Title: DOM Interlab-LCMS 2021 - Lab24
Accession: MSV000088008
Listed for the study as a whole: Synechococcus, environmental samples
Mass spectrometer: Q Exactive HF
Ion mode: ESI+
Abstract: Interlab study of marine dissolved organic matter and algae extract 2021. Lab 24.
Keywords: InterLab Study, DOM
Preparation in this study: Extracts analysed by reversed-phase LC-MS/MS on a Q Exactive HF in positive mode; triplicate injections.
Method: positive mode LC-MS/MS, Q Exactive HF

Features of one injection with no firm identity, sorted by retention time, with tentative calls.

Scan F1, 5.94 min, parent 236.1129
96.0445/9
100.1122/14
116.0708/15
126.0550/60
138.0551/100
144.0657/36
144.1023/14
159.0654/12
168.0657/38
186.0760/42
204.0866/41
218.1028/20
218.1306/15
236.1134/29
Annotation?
Tentatively Methyl 2-acetamido-2-deoxy-glucopyranoside, COC1OC(CO)C(O)C(O)C1NC(C)=O or a related isomer (C9H17NO6, [M+H]+).
Peaks: 236.1134: C9H18NO6+ precursor; 218.1028: C9H16NO5+ (H2O lost); 204.0866: C8H14NO5+ (CH4O lost); 186.0760: C8H12NO4+ (CH6O2 lost); 168.0657: C8H10NO3+ (CH8O3 lost); 159.0654: C7H11O4+ (C2H7NO2 lost); 144.1023: C7H14NO2+ (C2H4O4 lost); 144.0657: C6H10NO3+ (C3H8O3 lost); 138.0551: C7H8NO2+ (C2H10O4 lost); 126.0550: C6H8NO2+; 116.0708: C5H10NO2+; 100.1122: C6H14N+; 96.0445: C5H6NO+
Chance of each structure for C9H17NO6 [M+H]+: COC1C(O)C(CO)OC(O)C1NC(C)=O 13%; Methyl 2-acetamido-2-deoxy-glucopyranoside, COC1OC(CO)C(O)C(O)C1NC(C)=O 10%; none of these 77%

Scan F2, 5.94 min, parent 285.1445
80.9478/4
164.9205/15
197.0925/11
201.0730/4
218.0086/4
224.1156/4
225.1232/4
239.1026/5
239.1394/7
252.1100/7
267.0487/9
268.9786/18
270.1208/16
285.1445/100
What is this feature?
Tentative composition C13H21N2O5+.

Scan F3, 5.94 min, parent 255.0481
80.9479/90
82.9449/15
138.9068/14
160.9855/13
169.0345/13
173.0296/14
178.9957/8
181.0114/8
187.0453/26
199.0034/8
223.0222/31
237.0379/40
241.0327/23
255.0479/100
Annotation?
Neutral losses: H2O to 237.0379, CH4O to 223.0222. Formula: undetermined. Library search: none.

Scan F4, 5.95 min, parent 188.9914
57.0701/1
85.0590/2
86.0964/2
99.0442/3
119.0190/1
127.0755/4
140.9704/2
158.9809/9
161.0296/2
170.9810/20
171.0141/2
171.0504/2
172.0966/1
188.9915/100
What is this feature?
Neutral losses: H2O to 170.9810, CH2O to 158.9809. Formula: undetermined. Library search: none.

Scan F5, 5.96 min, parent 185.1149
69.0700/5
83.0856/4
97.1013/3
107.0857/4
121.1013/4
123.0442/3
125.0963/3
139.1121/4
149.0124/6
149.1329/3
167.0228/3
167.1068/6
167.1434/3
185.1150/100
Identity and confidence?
Tentative composition C8H18NaO3+. This scan alone may not settle the call.

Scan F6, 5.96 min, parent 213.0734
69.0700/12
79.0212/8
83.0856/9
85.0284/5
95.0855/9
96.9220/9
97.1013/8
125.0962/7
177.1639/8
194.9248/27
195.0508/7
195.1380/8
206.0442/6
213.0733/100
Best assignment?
Tentative composition C8H14NaO5+. This scan alone may not settle the call.

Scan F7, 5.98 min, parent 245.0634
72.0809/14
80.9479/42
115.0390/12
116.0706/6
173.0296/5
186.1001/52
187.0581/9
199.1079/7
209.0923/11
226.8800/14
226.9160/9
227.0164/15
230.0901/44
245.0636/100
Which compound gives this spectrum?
Small ions: 115.0390 C5H7O3+. Formula: undetermined. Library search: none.

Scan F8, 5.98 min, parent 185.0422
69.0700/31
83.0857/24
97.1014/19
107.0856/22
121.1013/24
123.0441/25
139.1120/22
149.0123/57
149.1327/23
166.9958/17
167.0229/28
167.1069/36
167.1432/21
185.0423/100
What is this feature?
Composition C6H10NaO5+; not identified further.

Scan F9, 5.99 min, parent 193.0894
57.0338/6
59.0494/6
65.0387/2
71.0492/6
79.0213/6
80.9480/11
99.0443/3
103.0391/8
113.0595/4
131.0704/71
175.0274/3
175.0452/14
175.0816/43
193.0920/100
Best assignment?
Small ions: 131.0704 C6H11O3+, 103.0391 C4H7O3+, 71.0492 C4H7O+, 59.0494 C3H7O+, 57.0338 C3H5O+. Formula: undetermined. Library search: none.

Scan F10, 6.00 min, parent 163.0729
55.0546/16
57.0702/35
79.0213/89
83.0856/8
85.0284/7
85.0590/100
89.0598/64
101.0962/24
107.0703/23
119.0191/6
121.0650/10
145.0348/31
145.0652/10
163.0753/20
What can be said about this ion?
Likely formula C10H10O2 ([M+H]+, ion C10H11O2+). Some main peaks are unassigned, so the spectrum may be mixed.

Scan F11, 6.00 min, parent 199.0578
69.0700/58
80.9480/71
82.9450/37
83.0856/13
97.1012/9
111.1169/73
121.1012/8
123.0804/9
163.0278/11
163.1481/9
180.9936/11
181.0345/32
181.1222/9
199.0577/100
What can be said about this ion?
Tentative composition C7H12NaO5+.

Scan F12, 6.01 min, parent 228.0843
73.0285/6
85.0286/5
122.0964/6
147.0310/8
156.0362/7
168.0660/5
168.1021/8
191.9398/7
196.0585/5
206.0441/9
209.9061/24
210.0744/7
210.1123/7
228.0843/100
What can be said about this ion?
Composition C8H15NNaO5+; not identified further. Another ion of the same compound would help confirm this.

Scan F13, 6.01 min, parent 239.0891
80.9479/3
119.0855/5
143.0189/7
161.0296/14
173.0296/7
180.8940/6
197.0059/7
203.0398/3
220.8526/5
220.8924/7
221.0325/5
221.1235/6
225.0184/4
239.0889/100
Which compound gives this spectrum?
Tentative composition C10H16NaO5+. Another ion of the same compound would help confirm this.

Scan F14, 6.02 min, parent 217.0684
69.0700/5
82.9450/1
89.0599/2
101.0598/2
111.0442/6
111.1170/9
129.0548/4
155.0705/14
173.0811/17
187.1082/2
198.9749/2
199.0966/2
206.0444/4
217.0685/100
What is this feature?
Tentative composition C7H14NaO6+. This spectrum alone may not be enough to confirm it.

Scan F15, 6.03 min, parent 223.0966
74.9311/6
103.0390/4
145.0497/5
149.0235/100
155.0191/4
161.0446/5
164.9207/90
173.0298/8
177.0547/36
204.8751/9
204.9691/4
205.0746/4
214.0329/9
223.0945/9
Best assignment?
[M+H]+ of C12H14O4, probably Diethyl phthalate, CCOC(=O)c1ccccc1C(=O)OCC.
Peaks: 223.0945: C12H15O4+ precursor; 177.0547: C10H9O3+ (C2H6O lost); 149.0235: C8H5O3+ (C4H10O lost); 145.0497: C6H9O4+ (C6H6 lost); 103.0390: C4H7O3+
Chance of each structure for C12H14O4 [M+H]+: Diethyl phthalate, CCOC(=O)c1ccccc1C(=O)OCC 77%; none of these 23%

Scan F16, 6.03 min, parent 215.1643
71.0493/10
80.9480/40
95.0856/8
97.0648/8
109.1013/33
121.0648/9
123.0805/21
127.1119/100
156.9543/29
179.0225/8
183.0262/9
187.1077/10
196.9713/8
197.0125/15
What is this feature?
Tentative composition C12H23O3+.
Peaks: 127.1119: C8H15O+ (C4H8O2 lost); 109.1013: C8H13+; 97.0648: C6H9O+; 95.0856: C7H11+; 71.0493: C4H7O+

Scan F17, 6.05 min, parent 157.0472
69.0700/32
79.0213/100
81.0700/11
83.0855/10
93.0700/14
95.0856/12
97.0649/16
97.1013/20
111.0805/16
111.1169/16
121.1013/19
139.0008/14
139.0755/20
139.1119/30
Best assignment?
Tentative composition C5H10NaO4+. Some main peaks are unassigned, so the spectrum may be mixed.

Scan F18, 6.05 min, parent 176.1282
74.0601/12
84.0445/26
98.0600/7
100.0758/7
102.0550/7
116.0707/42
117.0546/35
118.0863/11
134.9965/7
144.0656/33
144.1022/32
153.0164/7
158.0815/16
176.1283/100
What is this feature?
Likely formula C8H17NO3 ([M+H]+, ion C8H18NO3+).
Peaks: 176.1283: C8H18NO3+ precursor; 144.1022: C7H14NO2+ (CH4O lost); 118.0863: C5H12NO2+ (C3H6O lost); 117.0546: C5H9O3+ (C3H9N lost); 116.0707: C5H10NO2+ (C3H8O lost); 102.0550: C4H8NO2+ (C4H10O lost); 100.0758: C5H10NO+ (C3H8O2 lost); 98.0600: C5H8NO+ (C3H10O2 lost); 84.0445: C4H6NO+ (C4H12O2 lost); 74.0601: C3H8NO+

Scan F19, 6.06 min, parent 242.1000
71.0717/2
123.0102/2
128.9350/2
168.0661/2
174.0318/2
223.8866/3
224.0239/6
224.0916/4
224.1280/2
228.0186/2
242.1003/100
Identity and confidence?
Composition C9H17NNaO5+; not identified further. Another ion of the same compound would help confirm this.

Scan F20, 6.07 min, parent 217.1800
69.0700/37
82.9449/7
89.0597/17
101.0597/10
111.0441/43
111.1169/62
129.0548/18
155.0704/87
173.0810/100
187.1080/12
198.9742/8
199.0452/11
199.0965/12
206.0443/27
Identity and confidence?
Likely formula C12H24O3 ([M+H]+, ion C12H25O3+).

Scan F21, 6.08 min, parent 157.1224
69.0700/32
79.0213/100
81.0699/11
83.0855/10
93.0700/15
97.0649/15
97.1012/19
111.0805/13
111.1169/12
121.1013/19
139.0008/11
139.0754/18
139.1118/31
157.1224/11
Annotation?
Likely formula C9H16O2 ([M+H]+, ion C9H17O2+).
Peaks: 157.1224: C9H17O2+ precursor; 139.1118: C9H15O+ (H2O lost); 121.1013: C9H13+ (2 H2O lost); 111.1169: C8H15+ (CH2O2 lost); 111.0805: C7H11O+ (C2H6O lost); 97.1012: C7H13+ (C2H4O2 lost); 97.0649: C6H9O+ (C3H8O lost); 93.0700: C7H9+ (C2H8O2 lost); 83.0855: C6H11+ (C3H6O2 lost); 81.0699: C6H9+ (C3H8O2 lost); 69.0700: C5H9+ (C4H8O2 lost)
Chance of each structure for C9H16O2 [M+H]+: Delta-nonalactone, CCCCC1CCCC(=O)O1 10%; none of these 90%

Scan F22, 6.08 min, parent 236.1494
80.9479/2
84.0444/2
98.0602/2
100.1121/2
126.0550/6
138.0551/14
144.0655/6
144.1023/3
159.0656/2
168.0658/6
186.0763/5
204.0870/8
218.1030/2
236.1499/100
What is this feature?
Small ions: 144.1023 C7H14NO2+, 100.1121 C6H14N+. Formula: undetermined. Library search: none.

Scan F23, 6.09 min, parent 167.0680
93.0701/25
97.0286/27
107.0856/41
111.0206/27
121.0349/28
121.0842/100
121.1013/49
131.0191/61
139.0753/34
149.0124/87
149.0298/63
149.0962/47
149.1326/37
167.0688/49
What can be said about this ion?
Small ions: 97.0286 C5H5O2+. Formula: undetermined. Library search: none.

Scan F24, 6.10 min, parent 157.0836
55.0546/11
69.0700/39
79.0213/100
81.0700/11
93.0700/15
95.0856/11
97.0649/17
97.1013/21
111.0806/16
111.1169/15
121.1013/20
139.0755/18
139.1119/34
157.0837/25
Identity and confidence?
Likely formula C6H14O3 ([M+Na]+, ion C6H14NaO3+). Some main peaks are unassigned, so the spectrum may be mixed.

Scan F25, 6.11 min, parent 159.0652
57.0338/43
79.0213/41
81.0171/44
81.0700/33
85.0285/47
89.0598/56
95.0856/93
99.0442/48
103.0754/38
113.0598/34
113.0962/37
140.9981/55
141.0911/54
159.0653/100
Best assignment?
Likely formula C7H10O4 ([M+H]+, ion C7H11O4+).
Peaks: 159.0653: C7H11O4+ precursor; 113.0598: C6H9O2+ (CH2O2 lost); 103.0754: C5H11O2+ (C2O2 lost); 99.0442: C5H7O2+ (C2H4O2 lost); 89.0598: C4H9O2+ (C3H2O2 lost); 85.0285: C4H5O2+ (C3H6O2 lost); 81.0700: C6H9+ (CH2O4 lost); 57.0338: C3H5O+

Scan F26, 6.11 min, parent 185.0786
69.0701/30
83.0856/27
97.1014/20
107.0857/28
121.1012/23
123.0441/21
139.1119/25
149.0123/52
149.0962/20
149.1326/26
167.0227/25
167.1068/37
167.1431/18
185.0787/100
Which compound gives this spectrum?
Tentative composition C7H14NaO4+.

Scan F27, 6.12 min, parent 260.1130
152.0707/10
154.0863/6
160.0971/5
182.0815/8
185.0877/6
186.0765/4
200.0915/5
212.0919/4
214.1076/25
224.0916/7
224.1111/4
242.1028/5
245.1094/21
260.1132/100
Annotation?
Likely formula C11H17NO6 ([M+H]+, ion C11H18NO6+).
Peaks: 260.1132: C11H18NO6+ precursor; 242.1028: C11H16NO5+ (H2O lost); 224.0916: C11H14NO4+ (2 H2O lost); 214.1076: C10H16NO4+ (CH2O2 lost); 212.0919: C10H14NO4+ (CH4O2 lost); 200.0915: C9H14NO4+ (C2H4O2 lost); 186.0765: C8H12NO4+ (C3H6O2 lost); 182.0815: C9H12NO3+ (C2H6O3 lost); 160.0971: C7H14NO3+; 154.0863: C8H12NO2+; 152.0707: C8H10NO2+

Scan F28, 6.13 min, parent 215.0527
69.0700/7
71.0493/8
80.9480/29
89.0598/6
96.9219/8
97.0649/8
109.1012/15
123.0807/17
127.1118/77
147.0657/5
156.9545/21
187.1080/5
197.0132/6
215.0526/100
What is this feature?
Tentative composition C7H12NaO6+.

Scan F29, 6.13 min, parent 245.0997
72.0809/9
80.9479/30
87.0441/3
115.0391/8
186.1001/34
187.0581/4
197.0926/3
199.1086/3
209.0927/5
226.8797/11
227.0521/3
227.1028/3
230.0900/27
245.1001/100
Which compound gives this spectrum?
Small ions: 87.0441 C4H7O2+, 72.0809 C4H10N+. Formula: undetermined. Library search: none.
